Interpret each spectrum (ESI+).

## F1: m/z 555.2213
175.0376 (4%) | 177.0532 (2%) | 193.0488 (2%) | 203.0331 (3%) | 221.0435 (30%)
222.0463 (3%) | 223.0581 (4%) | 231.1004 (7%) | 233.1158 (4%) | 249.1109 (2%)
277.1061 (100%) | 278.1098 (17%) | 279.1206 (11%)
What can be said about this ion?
Formula candidates: C28H36NaO10+ (score 0.11, explains 98%). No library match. RT 3.6 min.

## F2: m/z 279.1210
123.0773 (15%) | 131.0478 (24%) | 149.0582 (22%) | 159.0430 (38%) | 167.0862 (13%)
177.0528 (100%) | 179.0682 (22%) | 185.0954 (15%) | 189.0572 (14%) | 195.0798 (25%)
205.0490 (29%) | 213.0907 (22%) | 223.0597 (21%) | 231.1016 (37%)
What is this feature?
Tentative composition C15H19O5+. Confidence 0.54. RT 2.9 min.
Peak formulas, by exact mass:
  131.0478: C9H7O+ loss of C6H12O4
  149.0582: C9H9O2+ loss of C6H10O3
  159.0430: C10H7O2+ loss of C5H12O3
  177.0528: C10H9O3+ loss of C5H10O2
  179.0682: C10H11O3+ loss of C5H8O2
  185.0954: C13H13O+ loss of C2H6O4
  195.0798: C14H11O+ loss of CH8O4
  205.0490: C11H9O4+ loss of C4H10O
  213.0907: C14H13O2+ loss of CH6O3
  223.0597: C11H11O5+ loss of C4H8
  231.1016: C14H15O3+ loss of CH4O2

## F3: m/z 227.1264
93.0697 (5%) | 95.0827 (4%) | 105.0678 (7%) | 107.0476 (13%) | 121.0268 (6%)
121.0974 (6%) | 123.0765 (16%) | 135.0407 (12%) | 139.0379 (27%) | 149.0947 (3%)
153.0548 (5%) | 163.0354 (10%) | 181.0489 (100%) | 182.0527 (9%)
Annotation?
Tentative composition C12H19O4+. This spectrum alone may not be enough to confirm it. Some main peaks are unassigned, so the spectrum may be mixed. RT 1.0 min.

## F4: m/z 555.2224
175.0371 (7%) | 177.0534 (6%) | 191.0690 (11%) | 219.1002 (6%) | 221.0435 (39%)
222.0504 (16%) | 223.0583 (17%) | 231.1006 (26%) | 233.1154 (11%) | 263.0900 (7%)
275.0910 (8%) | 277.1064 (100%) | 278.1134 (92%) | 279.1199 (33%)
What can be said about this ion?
Possibly a dimer of the ion at 278.1134. Formula candidates: C30H35O10+ (score 0.34, explains 97%). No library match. RT 4.0 min.

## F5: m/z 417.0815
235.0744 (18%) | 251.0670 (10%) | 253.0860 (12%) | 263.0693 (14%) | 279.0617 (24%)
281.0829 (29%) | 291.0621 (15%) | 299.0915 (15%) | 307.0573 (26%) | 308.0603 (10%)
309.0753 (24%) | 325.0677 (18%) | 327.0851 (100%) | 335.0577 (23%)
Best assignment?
Tentative composition C20H17O10+. Confidence 0.80. RT 2.8 min.
Peak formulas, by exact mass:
  235.0744: C16H11O2+ loss of C4H6O8
  251.0670: C16H11O3+ loss of C4H6O7
  253.0860: C16H13O3+ loss of C4H4O7
  263.0693: C17H11O3+ loss of C3H6O7
  279.0617: C17H11O4+ loss of C3H6O6
  291.0621: C18H11O4+ loss of C2H6O6
  299.0915: C17H15O5+ loss of C3H2O5
  307.0573: C18H11O5+ loss of C2H6O5
  309.0753: C18H13O5+ loss of C2H4O5
  325.0677: C18H13O6+ loss of C2H4O4
  327.0851: C18H15O6+ loss of C2H2O4

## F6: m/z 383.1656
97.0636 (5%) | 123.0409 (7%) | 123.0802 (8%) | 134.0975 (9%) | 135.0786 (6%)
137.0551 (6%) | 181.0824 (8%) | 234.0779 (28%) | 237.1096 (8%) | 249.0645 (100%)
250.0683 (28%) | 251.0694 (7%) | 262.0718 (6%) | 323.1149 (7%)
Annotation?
Small ions: 123.0802 C8H11O+. No formula scored well. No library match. RT 4.3 min.

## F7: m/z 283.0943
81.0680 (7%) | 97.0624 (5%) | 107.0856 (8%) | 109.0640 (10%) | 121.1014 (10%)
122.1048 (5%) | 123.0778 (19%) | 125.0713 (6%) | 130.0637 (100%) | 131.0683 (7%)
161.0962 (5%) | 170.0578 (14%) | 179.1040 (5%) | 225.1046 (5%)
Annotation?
Ion formula C15H16NaO4+; adduct and structure open. This ion alone may not settle the call. RT 3.9 min.

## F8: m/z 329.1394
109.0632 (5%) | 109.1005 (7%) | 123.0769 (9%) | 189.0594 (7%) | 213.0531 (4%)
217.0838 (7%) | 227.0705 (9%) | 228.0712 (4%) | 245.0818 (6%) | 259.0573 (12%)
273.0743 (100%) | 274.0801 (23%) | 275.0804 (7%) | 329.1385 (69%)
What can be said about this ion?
Tentative composition C19H21O5+. Confidence 0.60. RT 3.8 min.
Peak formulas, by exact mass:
  109.0632: C7H9O+
  109.1005: C8H13+
  213.0531: C13H9O3+ loss of C6H12O2
  217.0838: C13H13O3+ loss of C6H8O2
  259.0573: C14H11O5+ loss of C5H10
  273.0743: C15H13O5+ loss of C4H8
  329.1385: C19H21O5+ precursor

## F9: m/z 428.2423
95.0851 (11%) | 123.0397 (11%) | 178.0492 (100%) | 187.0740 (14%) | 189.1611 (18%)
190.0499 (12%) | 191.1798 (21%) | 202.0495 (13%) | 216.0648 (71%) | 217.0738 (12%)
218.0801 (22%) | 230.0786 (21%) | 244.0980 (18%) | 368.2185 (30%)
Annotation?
Likely Stachybomycin E, CC(=O)OC1CCC2(C)C(CCC(C)C23Cc2c(O)cc4c(c2O3)CN=C4O)C1(C)C or a close isomer (C25H33NO5, [M+H]+). Confidence 0.75. RT 4.6 min.
Peak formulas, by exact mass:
  95.0851: C7H11+
  178.0492: C9H8NO3+
  187.0740: C12H11O2+
  189.1611: C14H21+
  190.0499: C10H8NO3+
  202.0495: C11H8NO3+
  216.0648: C12H10NO3+
  218.0801: C12H12NO3+
  230.0786: C13H12NO3+ loss of C12H22O2
  368.2185: C23H30NO3+ loss of C2H4O2

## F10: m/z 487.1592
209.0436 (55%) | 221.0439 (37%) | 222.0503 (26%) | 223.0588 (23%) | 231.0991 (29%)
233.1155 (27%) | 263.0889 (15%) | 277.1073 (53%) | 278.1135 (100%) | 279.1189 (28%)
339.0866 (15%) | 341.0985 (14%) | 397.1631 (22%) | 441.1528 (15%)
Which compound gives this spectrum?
Losses from the precursor: CH2O2 to 441.1528, C6H10O4 to 341.0985. Formula candidates: C17H31N2O12S+ (score 0.13, explains 100%). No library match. RT 3.4 min.

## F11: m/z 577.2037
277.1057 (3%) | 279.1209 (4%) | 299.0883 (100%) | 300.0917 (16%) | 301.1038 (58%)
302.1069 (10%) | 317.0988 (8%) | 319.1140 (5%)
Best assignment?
Formula candidates: C30H34NaO10+ (score 0.20, explains 100%); C32H33O10+ (score 0.10, explains 97%); C27H33N2O12+ (score 0.09, explains 100%). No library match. RT 3.6 min.

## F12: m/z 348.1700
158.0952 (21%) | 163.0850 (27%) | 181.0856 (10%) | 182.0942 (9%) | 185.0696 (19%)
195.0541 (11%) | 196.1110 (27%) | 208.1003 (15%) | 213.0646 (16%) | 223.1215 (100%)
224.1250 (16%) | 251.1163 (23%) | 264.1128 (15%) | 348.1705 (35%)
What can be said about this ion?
Small ions: 158.0952 C11H12N+. No formula scored well. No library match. RT 3.7 min.

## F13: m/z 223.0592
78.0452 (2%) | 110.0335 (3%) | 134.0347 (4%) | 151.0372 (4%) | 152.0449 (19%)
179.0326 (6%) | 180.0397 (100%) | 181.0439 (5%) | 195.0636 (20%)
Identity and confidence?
Tentative composition C11H11O5+. Confidence 0.56. RT 2.4 min.
Peak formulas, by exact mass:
  151.0372: C8H7O3+ loss of C3H4O2
  179.0326: C9H7O4+ loss of C2H4O
  195.0636: C10H11O4+ loss of CO

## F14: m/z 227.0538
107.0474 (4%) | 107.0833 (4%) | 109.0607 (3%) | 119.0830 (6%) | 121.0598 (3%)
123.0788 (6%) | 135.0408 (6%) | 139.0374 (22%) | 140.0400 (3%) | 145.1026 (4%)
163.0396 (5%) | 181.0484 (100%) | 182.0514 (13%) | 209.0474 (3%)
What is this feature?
Tentative composition C10H11O6+. Confidence 0.77. RT 1.1 min.
Peak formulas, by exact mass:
  107.0474: C7H7O+ loss of C3H4O5
  139.0374: C7H7O3+ loss of C3H4O3
  181.0484: C9H9O4+ loss of CH2O2

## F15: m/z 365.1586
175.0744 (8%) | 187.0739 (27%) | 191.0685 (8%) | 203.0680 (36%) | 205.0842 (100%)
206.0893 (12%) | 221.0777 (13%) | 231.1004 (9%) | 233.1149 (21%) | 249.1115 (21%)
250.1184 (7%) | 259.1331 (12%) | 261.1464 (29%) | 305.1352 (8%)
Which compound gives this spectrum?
C19H25O7+; most likely C19H24O7 as [M+H]+. No structure assigned. Confidence 0.77. RT 3.9 min.
Possible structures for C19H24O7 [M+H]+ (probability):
  Aigialomycin C, COc1cc(O)c2c(c1)C1OC1CCC(O)C(O)C=CCC(C)OC2=O (0.23)
  COc1cc(O)c2c(c1)CCCC(O)C(O)C(=O)C=CCC(C)OC2=O (0.04)
  something else (0.73)
Peak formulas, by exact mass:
  175.0744: C11H11O2+ loss of C8H14O5
  187.0739: C12H11O2+ loss of C7H14O5
  191.0685: C11H11O3+ loss of C8H14O4
  203.0680: C12H11O3+ loss of C7H14O4
  205.0842: C12H13O3+ loss of C7H12O4
  221.0777: C12H13O4+ loss of C7H12O3
  231.1004: C14H15O3+ loss of C5H10O4
  233.1149: C14H17O3+ loss of C5H8O4
  249.1115: C14H17O4+ loss of C5H8O3
  261.1464: C16H21O3+ loss of C3H4O4
  305.1352: C17H21O5+ loss of C2H4O2

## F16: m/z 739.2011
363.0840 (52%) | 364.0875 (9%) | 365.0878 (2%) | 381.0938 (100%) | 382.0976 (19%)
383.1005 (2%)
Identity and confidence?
Formula candidates: C38H36NaO14+ (score 0.25, explains 100%). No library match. RT 4.6 min.

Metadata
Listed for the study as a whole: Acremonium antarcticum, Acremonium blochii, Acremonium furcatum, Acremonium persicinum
Acquired on: impact HD
Preparation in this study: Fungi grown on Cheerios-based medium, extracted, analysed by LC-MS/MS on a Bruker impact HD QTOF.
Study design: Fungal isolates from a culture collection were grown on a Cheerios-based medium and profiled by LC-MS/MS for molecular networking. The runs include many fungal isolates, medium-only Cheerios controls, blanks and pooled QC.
Method: LC-MS/MS, Bruker impact HD
Medium: Cheerios-based medium
Title: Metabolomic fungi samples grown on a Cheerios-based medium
